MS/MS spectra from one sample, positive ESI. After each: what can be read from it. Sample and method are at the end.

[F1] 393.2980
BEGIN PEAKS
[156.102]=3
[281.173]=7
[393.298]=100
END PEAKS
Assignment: [M+Na]+ of C22H42O4, probably Di(2-ethylhexyl) adipate, CCCCC(CC)COC(=O)CCCCC(=O)OCC(CC)CCCC. A better scan would help confirm this. RT 20.8 min.
Possible structures for C22H42O4 [M+Na]+ (probability): Di(2-ethylhexyl) adipate, CCCCC(CC)COC(=O)CCCCC(=O)OCC(CC)CCCC (0.72) | Dioctyl adipate, CCCCCCCCOC(=O)CCCCC(=O)OCCCCCCCC (0.07) | bis(6-methylheptyl) hexanedioate, CC(C)CCCCCOC(=O)CCCCC(=O)OCCCCCC(C)C (0.04) | none of these (0.17)

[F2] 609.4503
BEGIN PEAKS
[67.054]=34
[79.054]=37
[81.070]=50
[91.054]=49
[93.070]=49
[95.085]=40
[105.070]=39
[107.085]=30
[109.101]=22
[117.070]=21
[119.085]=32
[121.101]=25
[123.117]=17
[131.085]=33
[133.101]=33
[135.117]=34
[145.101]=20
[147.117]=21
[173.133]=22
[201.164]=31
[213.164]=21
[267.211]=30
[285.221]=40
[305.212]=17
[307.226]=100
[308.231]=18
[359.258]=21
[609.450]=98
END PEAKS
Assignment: Tentative composition C39H61O5+. RT 21.0 min.

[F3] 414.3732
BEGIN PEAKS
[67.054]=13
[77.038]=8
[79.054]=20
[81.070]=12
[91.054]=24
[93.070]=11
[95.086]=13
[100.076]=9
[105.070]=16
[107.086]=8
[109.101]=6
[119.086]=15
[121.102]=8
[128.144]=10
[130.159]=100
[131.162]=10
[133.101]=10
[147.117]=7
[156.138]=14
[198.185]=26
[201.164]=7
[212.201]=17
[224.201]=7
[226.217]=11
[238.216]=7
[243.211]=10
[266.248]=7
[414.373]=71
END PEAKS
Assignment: Peaks explained: 198.185 C12H24NO+, 130.159 C8H20N+. Likely formula C28H47NO ([M+H]+, ion C28H48NO+). RT 21.1 min.
Possible structures for C28H47NO [M+H]+ (probability): CCC=CCC=CCC=CCC=CCC=CCCCC(=O)N(CCCC)CCCC (in silico) (0.14) | CCC=CCC=CCC=CCC=CCC=CCCCC(=O)NCCCCCCCC (in silico) (0.06) | none of these (0.80)

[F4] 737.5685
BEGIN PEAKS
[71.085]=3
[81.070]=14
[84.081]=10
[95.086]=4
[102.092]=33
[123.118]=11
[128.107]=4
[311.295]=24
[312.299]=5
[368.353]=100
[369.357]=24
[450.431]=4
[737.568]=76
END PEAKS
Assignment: Low-mass fragments fit 123.118 C9H15+, 102.092 C5H12NO+, 84.081 C5H10N+, 81.070 C6H9+. RT 21.3 min.

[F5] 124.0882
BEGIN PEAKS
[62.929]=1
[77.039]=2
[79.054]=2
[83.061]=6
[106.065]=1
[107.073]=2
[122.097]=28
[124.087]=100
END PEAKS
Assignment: Low-mass fragments fit 83.061 C4H7N2+, 79.054 C6H7+, 77.039 C6H5+. RT 21.3 min.

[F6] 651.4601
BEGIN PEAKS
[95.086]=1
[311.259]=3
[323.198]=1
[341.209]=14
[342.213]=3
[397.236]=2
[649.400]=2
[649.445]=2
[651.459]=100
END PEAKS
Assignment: Low-mass fragments fit 95.086 C7H11+. Ranked ion formulas (unconfirmed): C34H68O9P+ (90% of fragment height); C36H63N2O8+ (90% of fragment height). Top candidate: [M+H]+ of C34H67O9P. RT 21.5 min.

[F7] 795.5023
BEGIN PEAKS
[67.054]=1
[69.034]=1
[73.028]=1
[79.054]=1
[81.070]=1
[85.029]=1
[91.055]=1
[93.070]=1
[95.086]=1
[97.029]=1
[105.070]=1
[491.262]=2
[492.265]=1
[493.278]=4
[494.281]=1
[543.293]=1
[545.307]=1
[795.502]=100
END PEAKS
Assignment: Low-mass fragments fit 97.029 C5H5O2+, 91.055 C7H7+, 85.029 C4H5O2+, 81.070 C6H9+, 73.028 C3H5O2+. Commonly read as 91.055 (benzyl or tropylium), though other structures fit. RT 21.5 min.

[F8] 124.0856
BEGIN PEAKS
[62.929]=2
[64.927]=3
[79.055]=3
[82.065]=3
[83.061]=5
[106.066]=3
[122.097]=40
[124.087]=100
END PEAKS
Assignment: Low-mass fragments fit 83.061 C4H7N2+, 82.065 C5H8N+, 79.055 C6H7+. RT 21.6 min.

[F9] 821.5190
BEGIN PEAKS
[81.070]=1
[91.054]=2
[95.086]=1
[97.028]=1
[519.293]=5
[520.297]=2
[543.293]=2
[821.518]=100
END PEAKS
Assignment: Low-mass fragments fit 97.028 C5H5O2+, 95.086 C7H11+, 91.054 C7H7+, 81.070 C6H9+. Commonly read as 91.054 (benzyl or tropylium), though other structures fit. RT 21.7 min.

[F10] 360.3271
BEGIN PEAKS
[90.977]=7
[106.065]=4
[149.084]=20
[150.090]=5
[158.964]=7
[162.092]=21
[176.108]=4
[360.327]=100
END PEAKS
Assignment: Fragment formulas: 176.108 C11H14NO+, 162.092 C10H12NO+, 106.065 C7H8N+. Tentative composition C24H42NO+. RT 21.7 min.

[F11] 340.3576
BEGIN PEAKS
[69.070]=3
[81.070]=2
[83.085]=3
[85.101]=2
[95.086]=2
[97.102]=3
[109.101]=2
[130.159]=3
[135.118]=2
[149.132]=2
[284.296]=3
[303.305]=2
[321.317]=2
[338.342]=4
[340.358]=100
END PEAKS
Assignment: Losses from the precursor: C4H8 to 284.296. Peaks explained: 284.296 C18H38NO+, 130.159 C8H20N+, 69.070 C5H9+. Likely formula C22H45NO ([M+H]+, ion C22H46NO+). RT 21.8 min.
Possible structures for C22H45NO [M+H]+ (probability): N,N-dibutyltetradecanamide, CCCCCCCCCCCCCC(=O)N(CCCC)CCCC (0.13) | CCCCCCCCCCCCCC(=O)N(CC(C)C)CC(C)C (in silico) (0.03) | none of these (0.84)

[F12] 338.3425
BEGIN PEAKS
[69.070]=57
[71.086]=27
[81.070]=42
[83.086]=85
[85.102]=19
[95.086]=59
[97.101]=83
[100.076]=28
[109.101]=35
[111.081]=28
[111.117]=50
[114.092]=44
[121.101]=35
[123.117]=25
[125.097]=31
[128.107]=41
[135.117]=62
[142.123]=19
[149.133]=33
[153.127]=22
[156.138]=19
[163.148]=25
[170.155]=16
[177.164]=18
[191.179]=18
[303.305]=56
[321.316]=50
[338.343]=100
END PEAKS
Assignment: Losses from the precursor: NH3 to 321.316, H2O + NH3 to 303.305. Likely formula C22H43NO ([M+H]+, ion C22H44NO+). Class: Fatty Acyls. RT 21.8 min.

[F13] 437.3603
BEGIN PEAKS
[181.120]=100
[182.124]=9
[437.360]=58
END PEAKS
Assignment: Likely formula C25H50O4 ([M+Na]+, ion C25H50NaO4+). RT 21.8 min.

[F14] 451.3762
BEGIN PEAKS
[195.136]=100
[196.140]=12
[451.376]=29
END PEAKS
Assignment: Tentative composition C26H52NaO4+. RT 22.0 min.

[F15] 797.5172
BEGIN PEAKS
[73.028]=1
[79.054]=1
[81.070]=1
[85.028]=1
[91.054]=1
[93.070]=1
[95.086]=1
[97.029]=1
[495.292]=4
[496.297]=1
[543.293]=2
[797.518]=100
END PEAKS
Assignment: Low-mass fragments fit 97.029 C5H5O2+, 85.028 C4H5O2+, 81.070 C6H9+, 79.054 C6H7+, 73.028 C3H5O2+. RT 22.2 min.

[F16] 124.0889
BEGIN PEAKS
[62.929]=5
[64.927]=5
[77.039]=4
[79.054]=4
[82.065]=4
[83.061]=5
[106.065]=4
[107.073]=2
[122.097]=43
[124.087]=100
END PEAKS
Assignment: Low-mass fragments fit 83.061 C4H7N2+, 82.065 C5H8N+, 79.054 C6H7+, 77.039 C6H5+. RT 22.2 min.

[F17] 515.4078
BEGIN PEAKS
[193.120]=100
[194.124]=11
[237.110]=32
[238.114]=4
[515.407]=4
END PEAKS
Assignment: Ranked ion formulas (unconfirmed): C31H56NaO4+ (76% of fragment height). RT 22.2 min.

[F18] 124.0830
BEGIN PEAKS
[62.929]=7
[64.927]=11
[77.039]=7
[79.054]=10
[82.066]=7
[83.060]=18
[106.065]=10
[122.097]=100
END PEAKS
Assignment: No annotation. RT 22.2 min.

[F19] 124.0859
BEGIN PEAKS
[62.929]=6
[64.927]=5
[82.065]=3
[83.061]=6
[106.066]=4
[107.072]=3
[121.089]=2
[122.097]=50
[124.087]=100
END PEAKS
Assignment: Low-mass fragments fit 83.061 C4H7N2+, 82.065 C5H8N+. RT 22.4 min.

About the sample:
Organism: Pseudo-nitzschia multistriata
Instrument: Bruker Daltonics maXis series
Medium: artificial sea water
Material: cell pellet endo-metabolites
Dataset: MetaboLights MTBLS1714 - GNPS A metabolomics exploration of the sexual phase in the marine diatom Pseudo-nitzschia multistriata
Tags: GNPS Metabolomics MetaboLights
